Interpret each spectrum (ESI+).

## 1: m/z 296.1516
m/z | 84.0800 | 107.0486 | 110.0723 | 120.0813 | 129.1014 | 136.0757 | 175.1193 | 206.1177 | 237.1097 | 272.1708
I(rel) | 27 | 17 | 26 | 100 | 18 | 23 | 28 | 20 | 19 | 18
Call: Tentative composition C15H22NO5+. This scan alone may not settle the call. Confidence 0.61. It comes off at 2.6 min.

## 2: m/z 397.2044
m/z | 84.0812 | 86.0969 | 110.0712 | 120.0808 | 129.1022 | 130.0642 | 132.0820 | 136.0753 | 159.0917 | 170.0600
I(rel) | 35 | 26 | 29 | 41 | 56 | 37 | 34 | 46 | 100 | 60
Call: Main product ions: 170.0600 C11H8NO+, 159.0917 C10H11N2+, 136.0753 C8H10NO+, 130.0642 C9H8N+, 129.1022 C6H13N2O+, 120.0808 C8H10N+. Tentative composition C22H26FN4O2+. Confidence 0.54. It comes off at 3.0 min.

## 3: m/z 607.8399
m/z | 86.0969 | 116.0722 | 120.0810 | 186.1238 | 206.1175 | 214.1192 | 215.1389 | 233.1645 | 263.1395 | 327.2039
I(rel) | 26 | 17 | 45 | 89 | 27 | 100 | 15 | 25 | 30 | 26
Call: Fragments with one fitting formula: 120.0810 C8H10N+, 86.0969 C5H12N+. Commonly read as 120.0810 (phenylalanine immonium), 86.0969 (leucine or isoleucine immonium), though other structures fit. It comes off at 4.1 min.

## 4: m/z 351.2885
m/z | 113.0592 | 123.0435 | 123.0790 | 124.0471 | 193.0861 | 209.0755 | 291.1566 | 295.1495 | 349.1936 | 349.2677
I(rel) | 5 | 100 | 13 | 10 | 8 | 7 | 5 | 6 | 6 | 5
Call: Peaks explained: 123.0435 C7H7O2+, 113.0592 C6H9O2+. Tentative composition C22H39O3+. Confidence 0.76. It comes off at 7.1 min.

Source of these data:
Sample origin: Mus musculus
Instrument: maXis
Preparation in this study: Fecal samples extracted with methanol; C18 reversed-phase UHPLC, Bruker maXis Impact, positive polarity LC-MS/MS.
This injection: material: feces; extract: methanol; method: C18 RP-UHPLC, positive mode, maXis Impact
Dataset: SEED Mouse Fecal
